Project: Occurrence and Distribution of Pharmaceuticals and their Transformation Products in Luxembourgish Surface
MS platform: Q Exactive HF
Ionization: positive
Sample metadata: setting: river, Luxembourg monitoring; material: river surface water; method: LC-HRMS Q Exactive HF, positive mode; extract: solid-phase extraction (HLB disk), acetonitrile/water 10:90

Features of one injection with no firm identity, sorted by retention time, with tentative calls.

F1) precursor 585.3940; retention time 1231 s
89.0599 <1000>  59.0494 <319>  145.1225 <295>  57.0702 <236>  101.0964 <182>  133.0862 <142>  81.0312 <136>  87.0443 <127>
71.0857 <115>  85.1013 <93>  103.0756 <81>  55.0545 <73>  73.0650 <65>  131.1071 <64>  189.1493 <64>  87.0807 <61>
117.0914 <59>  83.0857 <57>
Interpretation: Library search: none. Formula: undetermined. Small ions: 133.0862 C6H13O3+, 131.1071 C7H15O2+, 117.0914 C6H13O2+, 103.0756 C5H11O2+, 101.0964 C6H13O+, 89.0599 C4H9O2+, 87.0807 C5H11O+, 87.0443 C4H7O2+, 85.1013 C6H13+, 83.0857 C6H11+, 73.0650 C4H9O+, 71.0857 C5H11+, 59.0494 C3H7O+, 57.0702 C4H9+, 55.0545 C4H7+. Often a marker: 89.0599 (polyethylene glycol unit); isomers are possible.

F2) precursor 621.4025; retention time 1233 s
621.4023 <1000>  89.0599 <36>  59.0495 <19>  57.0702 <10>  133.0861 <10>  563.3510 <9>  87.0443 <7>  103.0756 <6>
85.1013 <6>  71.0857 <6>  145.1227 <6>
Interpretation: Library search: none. Formula: undetermined. Small ions: 145.1227 C8H17O2+, 103.0756 C5H11O2+, 89.0599 C4H9O2+, 87.0443 C4H7O2+, 85.1013 C6H13+, 71.0857 C5H11+, 59.0495 C3H7O+, 57.0702 C4H9+. Often a marker: 89.0599 (polyethylene glycol unit); isomers are possible.

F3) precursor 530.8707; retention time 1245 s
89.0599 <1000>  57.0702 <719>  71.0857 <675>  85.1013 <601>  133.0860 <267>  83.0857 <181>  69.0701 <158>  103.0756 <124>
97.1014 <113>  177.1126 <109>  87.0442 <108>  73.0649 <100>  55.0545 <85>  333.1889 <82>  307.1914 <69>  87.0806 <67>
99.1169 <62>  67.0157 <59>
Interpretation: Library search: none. Formula: undetermined. Small ions: 103.0756 C5H11O2+, 99.1169 C7H15+, 97.1014 C7H13+, 89.0599 C4H9O2+, 87.0806 C5H11O+, 87.0442 C4H7O2+, 85.1013 C6H13+, 83.0857 C6H11+, 73.0649 C4H9O+, 71.0857 C5H11+, 69.0701 C5H9+, 57.0702 C4H9+, 55.0545 C4H7+. Often a marker: 89.0599 (polyethylene glycol unit); isomers are possible.

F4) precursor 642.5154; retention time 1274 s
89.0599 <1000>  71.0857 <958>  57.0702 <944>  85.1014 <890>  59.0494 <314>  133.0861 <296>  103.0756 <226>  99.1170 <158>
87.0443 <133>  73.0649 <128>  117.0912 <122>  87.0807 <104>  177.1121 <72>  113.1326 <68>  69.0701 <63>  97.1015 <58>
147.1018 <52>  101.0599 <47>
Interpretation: C33H72NO10+; most likely C33H68O10 as [M+NH4]+. No structure assigned. Likely class: Organooxygen compounds.
Ranked candidates for C33H68O10 [M+NH4]+: CCCCCCCCCCCCOCC(C)OCC(C)OCC(C)OCCOCCOCCOCCOCCOCCO: 0.15; CCCCCCCCCCCCCOCC(C)OCC(C)OCCOCCOCCOCCOCCOCCOCCO: 0.06; other: 0.79
Assigned peaks: 177.1121 = C8H17O4+; 147.1018 = C7H15O3+; 133.0861 = C6H13O3+; 117.0912 = C6H13O2+; 113.1326 = C8H17+; 103.0756 = C5H11O2+; 101.0599 = C5H9O2+; 99.1170 = C7H15+; 97.1015 = C7H13+; 89.0599 = C4H9O2+; 87.0807 = C5H11O+; 87.0443 = C4H7O2+; 85.1014 = C6H13+; 73.0649 = C4H9O+; 71.0857 = C5H11+; 69.0701 = C5H9+; 59.0494 = C3H7O+; 57.0702 = C4H9+

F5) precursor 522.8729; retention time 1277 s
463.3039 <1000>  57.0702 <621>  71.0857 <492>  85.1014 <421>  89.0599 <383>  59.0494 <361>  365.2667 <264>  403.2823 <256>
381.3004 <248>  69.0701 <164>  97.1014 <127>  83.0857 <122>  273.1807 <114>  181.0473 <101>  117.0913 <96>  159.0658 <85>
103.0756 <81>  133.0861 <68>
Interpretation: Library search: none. Formula: undetermined. Small ions: 117.0913 C6H13O2+, 103.0756 C5H11O2+, 97.1014 C7H13+, 89.0599 C4H9O2+, 85.1014 C6H13+, 83.0857 C6H11+, 71.0857 C5H11+, 69.0701 C5H9+, 59.0494 C3H7O+, 57.0702 C4H9+. Often a marker: 89.0599 (polyethylene glycol unit); isomers are possible.

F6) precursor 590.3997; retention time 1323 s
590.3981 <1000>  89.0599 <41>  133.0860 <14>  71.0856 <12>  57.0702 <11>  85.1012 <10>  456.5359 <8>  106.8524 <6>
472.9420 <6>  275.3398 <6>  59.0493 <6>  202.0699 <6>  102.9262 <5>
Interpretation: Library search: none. Formula: undetermined. Small ions: 89.0599 C4H9O2+, 85.1012 C6H13+, 71.0856 C5H11+, 59.0493 C3H7O+, 57.0702 C4H9+. Often a marker: 89.0599 (polyethylene glycol unit); isomers are possible.

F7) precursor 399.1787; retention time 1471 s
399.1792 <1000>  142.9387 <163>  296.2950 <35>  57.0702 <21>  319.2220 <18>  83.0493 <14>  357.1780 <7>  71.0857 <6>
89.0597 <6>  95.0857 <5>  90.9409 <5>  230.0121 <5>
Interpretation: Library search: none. Candidate ion formulas, none certain: C18H32KO7+, score 0.12. Neutral losses: SO3 to 319.2220. Small ions: 83.0493 C5H7O+, 57.0702 C4H9+.

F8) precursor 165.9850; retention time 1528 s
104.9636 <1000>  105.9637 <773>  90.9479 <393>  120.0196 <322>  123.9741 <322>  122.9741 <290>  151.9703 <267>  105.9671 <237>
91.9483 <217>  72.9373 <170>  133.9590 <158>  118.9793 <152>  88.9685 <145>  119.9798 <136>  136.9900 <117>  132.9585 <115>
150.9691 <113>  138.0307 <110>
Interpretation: Likely inorganic or metal-containing ion.

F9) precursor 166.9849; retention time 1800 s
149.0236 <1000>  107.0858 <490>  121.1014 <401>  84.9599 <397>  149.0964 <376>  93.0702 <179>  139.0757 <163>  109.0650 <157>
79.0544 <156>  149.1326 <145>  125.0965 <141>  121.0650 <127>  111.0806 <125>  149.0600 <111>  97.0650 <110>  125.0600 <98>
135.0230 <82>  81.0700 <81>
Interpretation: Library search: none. Formula: undetermined.
